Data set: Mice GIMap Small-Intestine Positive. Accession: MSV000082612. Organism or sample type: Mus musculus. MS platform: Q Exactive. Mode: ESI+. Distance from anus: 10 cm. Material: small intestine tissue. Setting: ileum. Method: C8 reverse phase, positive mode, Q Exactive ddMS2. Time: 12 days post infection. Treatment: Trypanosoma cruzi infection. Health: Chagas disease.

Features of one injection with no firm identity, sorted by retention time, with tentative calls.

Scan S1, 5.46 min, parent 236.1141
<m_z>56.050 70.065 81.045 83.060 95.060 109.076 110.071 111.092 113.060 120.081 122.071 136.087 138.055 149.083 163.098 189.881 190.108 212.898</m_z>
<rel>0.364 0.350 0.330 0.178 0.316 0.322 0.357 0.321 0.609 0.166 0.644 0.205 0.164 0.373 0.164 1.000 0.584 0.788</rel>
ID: Best ion formula, uncertain: C10H14N5O2+. Estimated probability 0.56.
Peak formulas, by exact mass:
m/z 190.108 C9H12N5+ (loss of CH2O2)
m/z 163.098 C8H11N4+ (loss of C2H3NO2)
m/z 149.083 C7H9N4+ (loss of C3H5NO2)
m/z 138.055 C7H8NO2+ (loss of C3H6N4)
m/z 136.087 C7H10N3+
m/z 122.071 C6H8N3+
m/z 120.081 C8H10N+
m/z 113.060 C6H9O2+
m/z 111.092 C6H11N2+
m/z 110.071 C5H8N3+
m/z 109.076 C6H9N2+
m/z 95.060 C5H7N2+
m/z 83.060 C4H7N2+
m/z 81.045 C4H5N2+
m/z 70.065 C4H8N+
m/z 56.050 C3H6N+

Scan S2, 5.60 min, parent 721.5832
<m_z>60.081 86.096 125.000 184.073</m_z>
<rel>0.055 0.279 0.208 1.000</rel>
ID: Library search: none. Candidate ion formulas, none certain: C39H82N2O7P+ 0.26. Small ions: 86.096 C5H12N+, 60.081 C3H10N+.

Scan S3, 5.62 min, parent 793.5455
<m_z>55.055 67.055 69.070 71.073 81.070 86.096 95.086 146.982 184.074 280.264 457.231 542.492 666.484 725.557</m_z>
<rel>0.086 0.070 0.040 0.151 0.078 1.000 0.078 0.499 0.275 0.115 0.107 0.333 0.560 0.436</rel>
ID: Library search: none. Formula: undetermined. Small ions: 95.086 C7H11+, 86.096 C5H12N+, 81.070 C6H9+, 67.055 C5H7+, 55.055 C4H7+.

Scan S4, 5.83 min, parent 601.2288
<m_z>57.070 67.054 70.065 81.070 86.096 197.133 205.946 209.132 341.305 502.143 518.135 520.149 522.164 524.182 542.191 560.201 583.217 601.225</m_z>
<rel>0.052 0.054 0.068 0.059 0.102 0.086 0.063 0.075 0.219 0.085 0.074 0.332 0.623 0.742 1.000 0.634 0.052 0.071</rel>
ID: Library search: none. Candidate ion formulas, none certain: C32H33N4O8+ 0.30. Small ions: 86.096 C5H12N+, 81.070 C6H9+, 70.065 C4H8N+, 67.054 C5H7+, 57.070 C4H9+.

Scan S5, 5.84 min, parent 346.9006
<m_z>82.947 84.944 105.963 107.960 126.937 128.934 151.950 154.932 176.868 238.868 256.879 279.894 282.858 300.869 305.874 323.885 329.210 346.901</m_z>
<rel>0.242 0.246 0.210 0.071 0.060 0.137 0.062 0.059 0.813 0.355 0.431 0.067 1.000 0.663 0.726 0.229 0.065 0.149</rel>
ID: Likely inorganic or metal-containing ion. Estimated probability 0.80.

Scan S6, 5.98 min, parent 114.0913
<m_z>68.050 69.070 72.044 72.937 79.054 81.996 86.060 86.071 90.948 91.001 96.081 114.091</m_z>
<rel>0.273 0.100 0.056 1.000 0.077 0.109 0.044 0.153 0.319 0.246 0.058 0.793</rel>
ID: Best ion formula, uncertain: C6H12NO+.

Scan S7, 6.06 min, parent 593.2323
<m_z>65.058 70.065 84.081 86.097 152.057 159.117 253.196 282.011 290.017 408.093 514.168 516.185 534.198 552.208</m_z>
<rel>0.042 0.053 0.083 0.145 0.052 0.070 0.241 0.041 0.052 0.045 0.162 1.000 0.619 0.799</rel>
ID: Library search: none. Formula: undetermined. Small ions: 159.117 C12H15+, 86.097 C5H12N+, 84.081 C5H10N+, 70.065 C4H8N+.

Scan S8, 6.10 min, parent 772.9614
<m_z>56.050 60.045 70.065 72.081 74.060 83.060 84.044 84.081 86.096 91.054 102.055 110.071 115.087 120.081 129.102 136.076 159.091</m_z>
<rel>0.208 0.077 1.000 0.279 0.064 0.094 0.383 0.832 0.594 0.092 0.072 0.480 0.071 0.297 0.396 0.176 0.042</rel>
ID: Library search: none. Formula: undetermined. Small ions: 136.076 C8H10NO+, 129.102 C6H13N2O+, 120.081 C8H10N+, 115.087 C5H11N2O+, 110.071 C5H8N3+, 102.055 C4H8NO2+, 91.054 C7H7+, 86.096 C5H12N+, 84.081 C5H10N+, 84.044 C4H6NO+, 83.060 C4H7N2+, 74.060 C3H8NO+, 72.081 C4H10N+, 70.065 C4H8N+, 60.045 C2H6NO+, 56.050 C3H6N+. Possible markers: 136.076 (tyrosine immonium), 120.081 (phenylalanine immonium), 110.071 (histidine immonium).

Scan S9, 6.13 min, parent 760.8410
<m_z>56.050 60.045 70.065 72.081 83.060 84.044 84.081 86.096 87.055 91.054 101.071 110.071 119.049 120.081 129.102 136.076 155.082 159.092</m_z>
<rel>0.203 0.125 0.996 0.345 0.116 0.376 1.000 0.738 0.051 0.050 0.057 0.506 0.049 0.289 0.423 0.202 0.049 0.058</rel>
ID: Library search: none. Formula: undetermined. Small ions: 159.092 C10H11N2+, 136.076 C8H10NO+, 129.102 C6H13N2O+, 120.081 C8H10N+, 110.071 C5H8N3+, 101.071 C4H9N2O+, 87.055 C3H7N2O+, 86.096 C5H12N+, 84.081 C5H10N+, 84.044 C4H6NO+, 83.060 C4H7N2+, 72.081 C4H10N+, 70.065 C4H8N+, 60.045 C2H6NO+, 56.050 C3H6N+. Possible markers: 136.076 (tyrosine immonium), 120.081 (phenylalanine immonium), 110.071 (histidine immonium).

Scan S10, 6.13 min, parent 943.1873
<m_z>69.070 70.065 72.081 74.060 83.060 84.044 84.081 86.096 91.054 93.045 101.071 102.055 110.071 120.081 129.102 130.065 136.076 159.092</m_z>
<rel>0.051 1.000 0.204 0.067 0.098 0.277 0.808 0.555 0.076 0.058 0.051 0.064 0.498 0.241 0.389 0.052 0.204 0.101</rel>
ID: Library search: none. Formula: undetermined. Small ions: 159.092 C10H11N2+, 136.076 C8H10NO+, 130.065 C9H8N+, 129.102 C6H13N2O+, 120.081 C8H10N+, 110.071 C5H8N3+, 102.055 C4H8NO2+, 101.071 C4H9N2O+, 93.045 C5H5N2+, 91.054 C7H7+, 86.096 C5H12N+, 84.081 C5H10N+, 84.044 C4H6NO+, 83.060 C4H7N2+, 74.060 C3H8NO+, 72.081 C4H10N+, 70.065 C4H8N+, 69.070 C5H9+. Possible markers: 136.076 (tyrosine immonium), 120.081 (phenylalanine immonium), 110.071 (histidine immonium).

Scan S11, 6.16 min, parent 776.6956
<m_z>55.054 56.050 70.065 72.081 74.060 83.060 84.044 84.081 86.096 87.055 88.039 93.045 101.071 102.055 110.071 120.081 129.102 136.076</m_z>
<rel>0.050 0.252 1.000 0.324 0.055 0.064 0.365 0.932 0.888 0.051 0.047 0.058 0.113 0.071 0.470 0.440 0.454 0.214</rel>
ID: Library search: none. Formula: undetermined. Small ions: 136.076 C8H10NO+, 129.102 C6H13N2O+, 120.081 C8H10N+, 110.071 C5H8N3+, 102.055 C4H8NO2+, 101.071 C4H9N2O+, 93.045 C5H5N2+, 87.055 C3H7N2O+, 86.096 C5H12N+, 84.081 C5H10N+, 84.044 C4H6NO+, 83.060 C4H7N2+, 74.060 C3H8NO+, 72.081 C4H10N+, 70.065 C4H8N+, 56.050 C3H6N+, 55.054 C4H7+. Possible markers: 136.076 (tyrosine immonium), 120.081 (phenylalanine immonium), 110.071 (histidine immonium).

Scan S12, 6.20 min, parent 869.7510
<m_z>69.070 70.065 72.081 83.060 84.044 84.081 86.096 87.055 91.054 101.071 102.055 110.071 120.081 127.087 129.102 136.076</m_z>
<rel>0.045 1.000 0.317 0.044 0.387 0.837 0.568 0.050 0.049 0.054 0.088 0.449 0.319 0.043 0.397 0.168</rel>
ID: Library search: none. Formula: undetermined. Small ions: 136.076 C8H10NO+, 129.102 C6H13N2O+, 120.081 C8H10N+, 110.071 C5H8N3+, 102.055 C4H8NO2+, 101.071 C4H9N2O+, 87.055 C3H7N2O+, 86.096 C5H12N+, 84.081 C5H10N+, 84.044 C4H6NO+, 72.081 C4H10N+, 70.065 C4H8N+. Possible markers: 136.076 (tyrosine immonium), 120.081 (phenylalanine immonium), 110.071 (histidine immonium).
